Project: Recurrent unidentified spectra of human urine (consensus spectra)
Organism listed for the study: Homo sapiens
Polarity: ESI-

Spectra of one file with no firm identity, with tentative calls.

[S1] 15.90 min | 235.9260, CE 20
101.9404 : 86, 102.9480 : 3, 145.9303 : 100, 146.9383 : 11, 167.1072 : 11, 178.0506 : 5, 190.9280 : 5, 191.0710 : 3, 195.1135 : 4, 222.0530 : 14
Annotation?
Reads as inorganic or metal-containing ion. (p = 0.80)

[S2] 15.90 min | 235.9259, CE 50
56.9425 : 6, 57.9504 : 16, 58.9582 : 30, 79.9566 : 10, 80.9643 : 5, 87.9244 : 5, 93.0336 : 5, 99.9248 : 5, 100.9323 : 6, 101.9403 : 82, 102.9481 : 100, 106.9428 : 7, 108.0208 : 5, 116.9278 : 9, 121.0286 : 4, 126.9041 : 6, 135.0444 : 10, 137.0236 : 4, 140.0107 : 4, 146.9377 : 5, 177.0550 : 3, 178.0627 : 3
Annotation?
Reads as inorganic or metal-containing ion. (p = 0.80)

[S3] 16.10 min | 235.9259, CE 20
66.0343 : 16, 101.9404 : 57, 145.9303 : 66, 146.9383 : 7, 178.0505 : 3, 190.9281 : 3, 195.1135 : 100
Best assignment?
Reads as inorganic or metal-containing ion. This scan alone may not settle the call. (p = 0.72)

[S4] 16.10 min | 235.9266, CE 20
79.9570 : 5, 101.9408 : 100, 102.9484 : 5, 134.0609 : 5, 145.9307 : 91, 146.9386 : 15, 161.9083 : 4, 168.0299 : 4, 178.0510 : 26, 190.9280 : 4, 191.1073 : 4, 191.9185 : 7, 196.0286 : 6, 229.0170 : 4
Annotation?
Reads as inorganic or metal-containing ion. (p = 0.80)

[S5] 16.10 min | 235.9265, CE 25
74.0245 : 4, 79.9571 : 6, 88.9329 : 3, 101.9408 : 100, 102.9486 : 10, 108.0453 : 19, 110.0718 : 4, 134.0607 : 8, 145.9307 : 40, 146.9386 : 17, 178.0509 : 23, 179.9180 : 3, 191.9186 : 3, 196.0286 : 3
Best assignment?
Reads as inorganic or metal-containing ion. (p = 0.80)

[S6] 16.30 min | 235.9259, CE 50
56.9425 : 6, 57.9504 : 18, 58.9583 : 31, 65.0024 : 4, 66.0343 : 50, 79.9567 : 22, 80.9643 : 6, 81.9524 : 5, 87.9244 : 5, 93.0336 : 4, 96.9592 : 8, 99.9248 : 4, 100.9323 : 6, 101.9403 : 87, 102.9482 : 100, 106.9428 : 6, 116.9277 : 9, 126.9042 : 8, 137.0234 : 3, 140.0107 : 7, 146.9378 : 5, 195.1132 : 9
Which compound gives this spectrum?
Reads as inorganic or metal-containing ion. (p = 0.80)

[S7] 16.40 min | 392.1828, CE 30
75.0075 : 3, 85.0282 : 4, 96.0082 : 21 [C4H2NO2-], 98.0238 : 19 [C4H4NO2-], 113.0236 : 9 [C5H5O3-], 113.0347 : 7 [C4H5N2O2-], 130.0864 : 20 [C6H12NO2-], 138.0913 : 7 [C8H12NO-], 190.8725 : 4, 216.1388 : 17 [C14H18NO-], 217.0860 : 3, 217.0972 : 4 [C12H13N2O2-], 217.1429 : 5, 259.1447 : 15 [C15H19N2O2-], 260.1286 : 39 [C15H18NO3-], 261.1318 : 4, 269.1652 : 8 [C17H21N2O-], 277.1551 : 4 [C15H21N2O3-], 295.1446 : 8 [C18H19N2O2-], 313.1554 : 6 [C18H21N2O3-], 357.1451 : 100 [C19H21N2O5-], 358.1486 : 17, 374.1709 : 5 [C19H24N3O5-]
Identity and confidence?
Tentatively Asp-Phe-Ile, CCC(C)C(NC(=O)C(Cc1ccccc1)NC(=O)C(N)CC(=O)O)C(=O)O or a related isomer (C19H27N3O6, [M-H]-). (p = 0.52).
Possible structures for C19H27N3O6 [M-H]- (probability): Asp-Phe-Leu, CC(C)CC(NC(=O)C(Cc1ccccc1)NC(=O)C(N)CC(=O)O)C(=O)O: 0.30; Asp-Phe-Ile, CCC(C)C(NC(=O)C(Cc1ccccc1)NC(=O)C(N)CC(=O)O)C(=O)O: 0.18; something else: 0.52

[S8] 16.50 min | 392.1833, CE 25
96.0085 : 6 [C4H2NO2-], 98.0242 : 6 [C4H4NO2-], 113.0238 : 7 [C5H5O3-], 130.0867 : 5 [C6H12NO2-], 216.1390 : 4, 259.1450 : 6 [C15H19N2O2-], 260.1289 : 19 [C15H18NO3-], 357.1454 : 100 [C19H21N2O5-], 358.1490 : 10, 374.1719 : 15 [C19H24N3O5-]
What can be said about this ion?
Tentatively Asp-Phe-Ile, CCC(C)C(NC(=O)C(Cc1ccccc1)NC(=O)C(N)CC(=O)O)C(=O)O or a related isomer (C19H27N3O6, [M-H]-). (p = 0.52).
Possible structures for C19H27N3O6 [M-H]- (probability): Asp-Phe-Leu, CC(C)CC(NC(=O)C(Cc1ccccc1)NC(=O)C(N)CC(=O)O)C(=O)O: 0.30; Asp-Phe-Ile, CCC(C)C(NC(=O)C(Cc1ccccc1)NC(=O)C(N)CC(=O)O)C(=O)O: 0.18; something else: 0.52

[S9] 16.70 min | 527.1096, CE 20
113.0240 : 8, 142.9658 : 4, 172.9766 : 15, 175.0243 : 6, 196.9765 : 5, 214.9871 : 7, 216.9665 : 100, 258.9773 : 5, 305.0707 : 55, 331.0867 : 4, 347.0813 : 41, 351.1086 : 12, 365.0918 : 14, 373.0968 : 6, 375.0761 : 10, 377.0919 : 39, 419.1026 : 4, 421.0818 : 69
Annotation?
Low-mass fragments fit 113.0240 C5H5O3-. Tentative formulas, best first: C19H29O13P2-, score 0.34; C19H27O15S-, score 0.12. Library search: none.

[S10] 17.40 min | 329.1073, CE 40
57.0344 : 9 [C3H5O-], 59.0136 : 3, 96.9599 : 3, 124.9913 : 16 [C2H5O4S-], 133.0658 : 4 [C9H9O-], 177.1284 : 100 [C12H17O-], 249.1138 : 4 [C14H17O4-], 283.0865 : 4
Which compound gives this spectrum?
C15H21O6S-; most likely C15H22O6S as [M-H]-. No structure assigned. This scan alone may not settle the call. (p = 0.87).
Possible structures for C15H22O6S [M-H]- (probability): 2-[3-(1-adamantyl)-3-oxopropanoyl]oxyethanesulfonic acid, O=C(CC(=O)C12CC3CC(CC(C3)C1)C2)OCCS(=O)(=O)O: 0.21; something else: 0.79

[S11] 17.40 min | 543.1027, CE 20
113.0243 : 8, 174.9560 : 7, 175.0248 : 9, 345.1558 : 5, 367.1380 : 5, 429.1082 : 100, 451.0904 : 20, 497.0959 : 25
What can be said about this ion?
Mass differences fit CH2O2 to 497.0959. Low-mass fragments fit 113.0243 C5H5O3-. Tentative formulas, best first: C19H27O16S-, score 0.16; C22H24ClN2O12-, score 0.09; C21H24N2O13P-, score 0.09. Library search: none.

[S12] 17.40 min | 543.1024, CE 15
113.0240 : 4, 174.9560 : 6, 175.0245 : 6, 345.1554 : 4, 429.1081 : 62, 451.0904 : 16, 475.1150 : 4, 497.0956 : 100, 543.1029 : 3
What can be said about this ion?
Mass differences fit CH2O2 to 497.0956. Tentative formulas, best first: C19H29O14P2-, score 0.11; C22H24ClN2O12-, score 0.10; C19H27O16S-, score 0.08. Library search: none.

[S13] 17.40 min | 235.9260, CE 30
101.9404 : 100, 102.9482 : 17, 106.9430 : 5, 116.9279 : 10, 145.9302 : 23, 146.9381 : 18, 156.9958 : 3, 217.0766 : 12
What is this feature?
Reads as inorganic or metal-containing ion. (p = 0.80)

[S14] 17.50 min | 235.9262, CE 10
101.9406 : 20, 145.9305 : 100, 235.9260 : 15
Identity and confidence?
Reads as inorganic or metal-containing ion. This scan alone may not settle the call. (p = 0.76)

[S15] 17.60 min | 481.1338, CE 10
175.0244 : 1 [C6H7O6-], 216.9665 : 1, 305.1007 : 3 [C16H17O6-], 413.1430 : 1, 481.1331 : 100 [C22H25O12- precursor]
Which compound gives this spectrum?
Tentative composition C22H25O12-. (p = 0.72)

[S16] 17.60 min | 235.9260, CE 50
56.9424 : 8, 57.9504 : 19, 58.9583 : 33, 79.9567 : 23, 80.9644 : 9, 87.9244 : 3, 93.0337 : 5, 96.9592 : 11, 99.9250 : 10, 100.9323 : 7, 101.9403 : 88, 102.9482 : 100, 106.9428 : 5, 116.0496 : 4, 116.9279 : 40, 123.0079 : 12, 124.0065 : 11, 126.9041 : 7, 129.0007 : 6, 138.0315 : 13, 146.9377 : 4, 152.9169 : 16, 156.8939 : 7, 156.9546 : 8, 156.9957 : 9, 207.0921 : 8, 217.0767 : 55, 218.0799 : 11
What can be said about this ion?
Reads as inorganic or metal-containing ion. (p = 0.80)
